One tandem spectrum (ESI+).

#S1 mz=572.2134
147.043:11[C9H7O2+] 175.040:24[C10H7O3+] 186.091:32[C12H12NO+] 190.085:12 201.093:11 204.102:51[C12H14NO2+] 207.065:59[C11H11O4+] 208.070:14 234.113:73[C13H16NO3+] 235.116:22 243.171:13 345.242:29 366.155:18[C18H24NO7+] 572.212:100[precursor]
Assignment: Tentative composition C29H34NO11+. This scan alone may not settle the call. Retention time: 2.5 min.

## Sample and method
Species: Citrus sinensis
MS platform: maXis 4G
Study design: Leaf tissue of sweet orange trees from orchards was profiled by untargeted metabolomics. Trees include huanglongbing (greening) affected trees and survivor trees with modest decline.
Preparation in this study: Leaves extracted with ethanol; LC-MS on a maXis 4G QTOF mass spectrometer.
Extract: ethanol
Method: maXis 4G LC-MS
Material: leaf
Title: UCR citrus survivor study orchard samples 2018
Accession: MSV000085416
